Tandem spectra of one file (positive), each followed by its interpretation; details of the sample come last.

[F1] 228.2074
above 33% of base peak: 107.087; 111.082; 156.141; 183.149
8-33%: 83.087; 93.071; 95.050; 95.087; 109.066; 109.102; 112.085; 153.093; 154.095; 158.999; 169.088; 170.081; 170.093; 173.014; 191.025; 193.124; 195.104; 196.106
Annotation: Tentative composition C12H26N3O+. This scan alone may not settle the call. Retention 178 s.

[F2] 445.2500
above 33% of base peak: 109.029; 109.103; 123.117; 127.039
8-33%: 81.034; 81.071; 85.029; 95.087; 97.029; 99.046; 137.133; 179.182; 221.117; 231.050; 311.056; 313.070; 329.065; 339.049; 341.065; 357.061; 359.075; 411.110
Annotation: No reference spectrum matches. No formula scored well. Low-mass fragments fit 137.133 C10H17+, 127.039 C6H7O3+, 123.117 C9H15+, 109.029 C6H5O2+, 97.029 C5H5O2+, 85.029 C4H5O2+, 81.071 C6H9+, 81.034 C5H5O+. Retention 178 s.

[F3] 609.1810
above 33% of base peak: 299.055 [C16H11O6+]; 315.050 [C16H11O7+]; 339.086 [C19H15O6+]; 367.081 [C20H15O7+]; 395.076; 413.086 [C21H17O9+]
8-33%: 85.029 [C4H5O2+]; 287.055 [C15H11O6+]; 300.058; 311.055 [C17H11O6+]; 313.070 [C17H13O6+]; 316.053; 327.050 [C17H11O7+]; 329.065 [C17H13O7+]; 368.085; 396.079; 409.092; 414.090; 427.102 [C22H19O9+]; 431.097 [C21H19O10+]; 445.113 [C22H21O10+]; 463.123 [C22H23O11+]
Annotation: Composition C28H33O15+; not identified further. Retention 179 s.

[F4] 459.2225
above 33% of base peak: 109.102 [C8H13+]; 119.086 [C9H11+]; 135.117 [C10H15+]; 175.148 [C13H19+]; 193.159 [C13H21O+]; 211.169 [C13H23O2+]
8-33%: 95.086 [C7H11+]; 107.086 [C8H11+]; 110.105; 120.089; 121.101 [C9H13+]; 123.081 [C8H11O+]; 133.101 [C10H13+]; 136.120; 137.096 [C9H13O+]; 151.148 [C11H19+]; 176.151; 194.162; 212.173
below 8%: 85.029 [C4H5O2+]; 127.039 [C6H7O3+]; 149.132 [C11H17+]
Annotation: Tentatively CC1=CC(=O)CC(C)(C)C1CCC(C)OC1OC(COC(=O)CC(=O)O)C(O)C(O)C1O or a related isomer (C22H34O10, [M+H]+). Likely class: Fatty Acyls. Retention 181 s.
Ranked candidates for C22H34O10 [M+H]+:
CC1=CC(=O)CC(C)(C)C1CCC(C)OC1OC(COC(=O)CC(=O)O)C(O)C(O)C1O 0.67
other 0.33

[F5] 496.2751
above 33% of base peak: 81.070 [C6H9+]; 85.029 [C4H5O2+]; 137.133 [C10H17+]; 145.050 [C6H9O4+]
8-33%: 95.086 [C7H11+]; 97.029 [C5H5O2+]; 127.039 [C6H7O3+]; 163.060 [C6H11O5+]
below 8%: 79.055 [C6H7+]; 82.074; 86.032; 91.039; 96.089; 99.044; 109.029 [C6H5O2+]; 109.101; 128.043; 138.136; 146.053; 325.112; 447.347; 448.350
Annotation: Tentatively Jasminoside N, CC(C)=CCCC(C)=CCOC1OC(COC2OC(CO)C(O)C(O)C2O)C(O)C(O)C1O or a related isomer (C22H38O11, [M+NH4]+). Likely class: Prenol lipids. Retention 182 s.
Ranked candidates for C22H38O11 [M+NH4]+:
Jasminoside N, CC(C)=CCCC(C)=CCOC1OC(COC2OC(CO)C(O)C(O)C2O)C(O)C(O)C1O 0.12
C=CC(C)(CCC=C(C)C)OC1OC(CO)C(OC2OC(CO)C(O)C(O)C2O)C(O)C1O 0.09
CC(C)=CCCC(C)=CCOC1OC(CO)C(OC2OC(CO)C(O)C(O)C2O)C(O)C1O 0.06
C=CC(C)(CCC=C(C)C)OC1OC(COC2OC(CO)C(O)C(O)C2O)C(O)C(O)C1O (in silico) 0.03
other 0.70

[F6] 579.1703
above 33% of base peak: 283.060 [C16H11O5+]; 379.081; 397.092 [C21H17O8+]; 415.102 [C21H19O9+]
8-33%: 85.029 [C4H5O2+]; 271.060 [C15H11O5+]; 284.063; 295.060 [C17H11O5+]; 299.055 [C16H11O6+]; 307.060 [C18H11O5+]; 309.075 [C18H13O5+]; 313.070 [C17H13O6+]; 323.091 [C19H15O5+]; 329.065 [C17H13O7+]; 337.070 [C19H13O6+]; 351.086 [C20H15O6+]; 352.089; 353.064; 380.084; 398.095; 416.105; 433.112 [C21H21O10+]
Annotation: [M+H]+ of C27H30O14; probably isovitexin 2''-O-rhamnoside, CC1OC(OC2C(c3c(O)cc4oc(-c5ccc(O)cc5)cc(=O)c4c3O)OC(CO)C(O)C2O)C(O)C(O)C1O or a near isomer. Retention 182 s.

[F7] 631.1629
above 33% of base peak: 453.079 [C21H18NaO10+]; 631.163 [C28H32NaO15+ (precursor)]
8-33%: 321.037 [C16H10NaO6+]; 333.037 [C17H10NaO6+]; 349.032 [C17H10NaO7+]; 351.047 [C17H12NaO7+]; 381.058 [C18H14NaO8+]; 435.069 [C21H16NaO9+]; 454.082; 599.137 [C27H28NaO14+]; 600.140
below 8%: 308.028; 322.042; 334.039; 350.037; 363.048 [C18H12NaO7+]; 379.043 [C18H12NaO8+]; 382.061; 409.053 [C19H14NaO9+]; 436.073; 467.094; 485.104
Annotation: Tentatively COc1cc2oc(-c3ccc(O)c(O)c3)cc(=O)c2c(O)c1C1OC(CO)C(O)C(O)C1OC1OC(C)C(O)C(O)C1O or a related isomer (C28H32O15, [M+Na]+). Retention 183 s.

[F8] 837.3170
above 33% of base peak: 454.141 [C26H20N3O5+]; 472.151 [C26H22N3O6+]; 492.177 [C26H26N3O7+]; 657.253
8-33%: 122.061 [C7H8NO+]; 136.078; 138.092 [C8H12NO+]; 166.089; 428.166; 442.185; 443.190; 460.195; 470.178 [C20H28N3O10+]; 473.163; 474.172; 486.173 [C20H28N3O11+]; 488.186; 493.187; 504.185; 625.241 [C32H37N2O11+]; 639.260; 658.276 [C36H40N3O9+]
Annotation: C41H49N4O15+; most likely C41H48N4O15 as [M+H]+. No structure assigned. Retention 187 s.

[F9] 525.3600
above 33% of base peak: 81.071 [C6H9+]; 95.086 [C7H11+]; 109.101 [C8H13+]; 123.117 [C9H15+]; 137.133 [C10H17+]; 149.133 [C11H17+]; 309.278
8-33%: 83.087; 85.066; 93.071; 99.082; 107.086 [C8H11+]; 111.082; 111.118; 121.103; 135.117 [C10H15+]; 153.129; 155.145; 163.150; 173.154 [C10H21O2+]; 289.058; 291.267
Annotation: Tentative composition C26H53O10+. Retention 187 s.

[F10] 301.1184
above 33% of base peak: 241.097 [C14H13N2O2+]; 255.113 [C15H15N2O2+]; 283.108 [C16H15N2O3+]
8-33%: 123.117; 227.118 [C14H15N2O+]; 240.089 [C14H12N2O2+•]; 242.104; 256.117; 284.111
below 8%: 81.071; 95.087; 102.093; 143.096; 145.051; 202.109; 210.094; 212.095; 213.105; 226.076; 228.124; 255.088; 256.094
Annotation: C16H17N2O4+; most likely C16H16N2O4 as [M+H]+. No structure assigned. Retention 188 s.
Ranked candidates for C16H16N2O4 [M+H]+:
C=CC1=C(C)C(=CC2=NC(=O)C(CCC(=O)O)=C2C)NC1=O 0.15
other 0.85

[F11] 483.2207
above 33% of base peak: 483.221 [C22H36NaO10+ (precursor)]
8-33%: 397.224 [C21H33O7+]; 439.230 [C21H36NaO8+]
below 8%: 81.071 [C6H9+]; 85.030; 87.046; 95.050; 109.029 [C6H5O2+]; 123.119; 125.097; 127.040 [C6H7O3+]; 133.103; 137.098; 140.145; 141.148; 209.156; 219.178; 235.134 [C14H19O3+]; 271.047; 309.078; 439.173; 440.243
Annotation: Tentative composition C22H36NaO10+. Retention 189 s.

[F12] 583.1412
above 33% of base peak: 317.042 [C17H10NaO5+]; 437.084 [C21H18NaO9+]; 583.141 [C27H28NaO13+ (precursor)]
8-33%: 85.029 [C4H5O2+]; 151.113; 166.089; 305.048 [C9H14NaO10+]; 333.043 [C10H14NaO11+]; 334.049 [C19H10O6+•]; 335.053 [C17H12NaO6+]; 419.073 [C21H16NaO8+]; 438.096 [C23H18O9+•]
below 8%: 107.087; 121.102 [C9H13+]; 139.113; 184.075; 318.049; 336.060; 357.109 [C21H18NaO4+]; 365.067 [C20H13O7+]; 421.092; 439.100
Annotation: C27H28NaO13+; most likely C27H28O13 as [M+Na]+. No structure assigned. Retention 189 s.
Ranked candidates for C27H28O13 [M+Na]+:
Apimaysin, CC1OC(c2c(O)cc3oc(-c4ccc(O)cc4)cc(=O)c3c2O)C(OC2OC(C)C(O)C(O)C2O)C(O)C1=O 0.28
CC1OC(c2c(O)cc(O)c3c(=O)cc(-c4ccc(O)cc4)oc23)C(OC2OC(C)C(O)C(O)C2O)C(O)C1=O (in silico) 0.06
other 0.66

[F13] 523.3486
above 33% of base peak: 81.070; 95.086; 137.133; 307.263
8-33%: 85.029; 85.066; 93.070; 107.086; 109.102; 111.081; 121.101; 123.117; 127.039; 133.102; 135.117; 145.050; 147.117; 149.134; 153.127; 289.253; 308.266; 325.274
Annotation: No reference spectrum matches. Candidate ion formulas, none certain: C27H47N4O6+, score 0.09. Low-mass fragments fit 147.117 C11H15+, 137.133 C10H17+, 135.117 C10H15+, 133.102 C10H13+, 127.039 C6H7O3+, 123.117 C9H15+, 121.101 C9H13+, 111.081 C7H11O+, 109.102 C8H13+, 107.086 C8H11+, 95.086 C7H11+, 93.070 C7H9+, 85.029 C4H5O2+, 81.070 C6H9+. Retention 190 s.

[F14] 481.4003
above 33% of base peak: 140.143 [C9H18N+]; 481.400 [C28H53N2O4+ (precursor)]
8-33%: 123.117 [C9H15+]; 342.263 [C19H36NO4+]
below 8%: 81.071; 84.081 [C5H10N+]; 85.030; 89.061; 95.087; 127.041; 141.147; 165.950; 207.069; 235.134; 271.044; 285.174; 343.270; 397.222; 421.222; 437.221; 439.233; 469.380
Annotation: C28H53N2O4+; most likely C28H52N2O4 as [M+H]+. No structure assigned. Likely class: Fatty Acyls. This scan alone may not settle the call. Retention 190 s.
Ranked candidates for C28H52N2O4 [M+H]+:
Bis(2,2,6,6-tetramethyl-4-piperidyl)sebacate, CC1(C)CC(OC(=O)CCCCCCCCC(=O)OC2CC(C)(C)NC(C)(C)C2)CC(C)(C)N1 0.20
bis(2,2,6,6-tetramethylpiperidin-3-yl) decanedioate, CC1(C)CCC(OC(=O)CCCCCCCCC(=O)OC2CCC(C)(C)NC2(C)C)C(C)(C)N1 0.04
other 0.76

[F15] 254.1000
above 33% of base peak: 87.045 [C4H7O2+]; 172.097 [C8H14NO3+]
8-33%: 173.100; 186.113 [C9H16NO3+]; 254.099 [C10H17NNaO5+ (precursor)]
below 8%: 81.071; 85.029; 86.061; 88.049; 95.087; 101.060 [C5H9O2+]; 107.087; 109.103; 123.119; 135.082; 147.118; 149.135; 158.082; 159.119; 187.118; 194.082 [C10H12NO3+]; 232.928
Annotation: [M+Na]+ of C10H17NO5; best candidate, uncertain: 2-[acetyl(2-acetyloxyethyl)amino]ethyl acetate, CC(=O)OCCN(CCOC(C)=O)C(C)=O. Likely class: Carboxylic acids and derivatives. Retention 191 s.
Ranked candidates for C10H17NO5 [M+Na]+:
2-[acetyl(2-acetyloxyethyl)amino]ethyl acetate, CC(=O)OCCN(CCOC(C)=O)C(C)=O 0.64
other 0.36

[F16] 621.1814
above 33% of base peak: 129.055 [C6H9O3+]; 299.055 [C16H11O6+]; 329.065 [C17H13O7+]; 341.065 [C18H13O7+]; 353.065 [C19H13O7+]; 379.081 [C21H15O7+]; 397.091 [C21H17O8+]; 413.094 [C14H21O14+]; 433.113 [C21H21O10+]
8-33%: 83.050 [C5H7O+]; 85.029 [C4H5O2+]; 111.044 [C6H7O2+]; 287.055 [C15H11O6+]; 311.055 [C17H11O6+]; 313.070 [C17H13O6+]; 325.070 [C18H13O6+]; 354.069; 357.060; 395.075; 398.095; 415.102 [C21H19O9+]; 434.116
Annotation: Tentatively CC(=O)OC1C(OC2C(c3c(O)cc4oc(-c5ccc(O)cc5)cc(=O)c4c3O)OC(CO)C(O)C2O)OC(C)C(O)C1O or a related isomer (C29H32O15, [M+H]+). Retention 192 s.

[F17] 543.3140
above 33% of base peak: 543.314 [C26H48NaO10+ (precursor)]
below 8%: 85.030 [C4H5O2+]; 137.061 [C8H9O2+]; 147.117 [C11H15+]; 284.155; 299.056; 498.198; 513.303 [C25H46NaO9+]; 514.307
Annotation: C26H48NaO10+; most likely C26H48O10 as [M+Na]+. No structure assigned. This scan alone may not settle the call. Retention 194 s.

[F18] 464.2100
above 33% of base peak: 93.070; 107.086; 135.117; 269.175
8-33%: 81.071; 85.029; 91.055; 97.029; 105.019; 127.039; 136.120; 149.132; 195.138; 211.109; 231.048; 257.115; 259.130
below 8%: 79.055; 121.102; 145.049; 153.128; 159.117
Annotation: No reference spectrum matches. No formula scored well. Low-mass fragments fit 159.117 C12H15+, 153.128 C10H17O+, 149.132 C11H17+, 135.117 C10H15+, 121.102 C9H13+, 107.086 C8H11+, 105.019 C3H5O4+, 97.029 C5H5O2+, 93.070 C7H9+, 91.055 C7H7+, 85.029 C4H5O2+, 81.071 C6H9+, 79.055 C6H7+. Retention 195 s.

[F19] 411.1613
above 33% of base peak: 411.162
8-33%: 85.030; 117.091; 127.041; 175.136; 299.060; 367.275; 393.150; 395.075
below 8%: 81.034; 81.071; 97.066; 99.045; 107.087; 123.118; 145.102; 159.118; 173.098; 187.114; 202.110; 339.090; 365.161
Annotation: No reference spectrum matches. No formula scored well. Neutral losses: H2O to 393.150. Low-mass fragments fit 117.091 C6H13O2+. Retention 196 s.

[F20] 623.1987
above 33% of base peak: 313.070 [C17H13O6+]; 329.065 [C17H13O7+]; 353.102 [C20H17O6+]; 381.096 [C21H17O7+]; 409.092; 427.102 [C22H19O9+]
8-33%: 85.029 [C4H5O2+]; 299.055 [C16H11O6+]; 301.070 [C16H13O6+]; 314.074; 330.069; 339.086 [C19H15O6+]; 341.065 [C18H13O7+]; 343.081 [C18H15O7+]; 382.100; 410.095; 423.108; 428.105; 441.118 [C23H21O9+]; 445.113 [C22H21O10+]; 446.116; 477.142 [C23H25O11+]
Annotation: C29H35O15+; most likely C29H34O15 as [M+H]+. No structure assigned. Retention 200 s.

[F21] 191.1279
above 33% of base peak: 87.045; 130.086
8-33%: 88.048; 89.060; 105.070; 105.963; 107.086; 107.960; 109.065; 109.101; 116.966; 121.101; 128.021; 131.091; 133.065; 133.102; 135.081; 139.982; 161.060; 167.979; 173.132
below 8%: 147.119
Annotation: C9H19O4+; most likely C9H18O4 as [M+H]+. No structure assigned. Much of the strong signal is not assigned to this ion. Retention 202 s.

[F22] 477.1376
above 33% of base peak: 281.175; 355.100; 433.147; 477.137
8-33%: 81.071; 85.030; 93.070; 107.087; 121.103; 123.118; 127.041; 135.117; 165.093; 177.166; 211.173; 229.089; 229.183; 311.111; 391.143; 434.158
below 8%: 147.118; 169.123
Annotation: Composition C21H26NaO11+; not identified further. This scan alone may not settle the call. Retention 203 s.

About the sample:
Organism or sample type: Zea mays
MS platform: Q-Exactive
Sample: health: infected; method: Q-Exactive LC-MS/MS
Project: 3D-Maize I
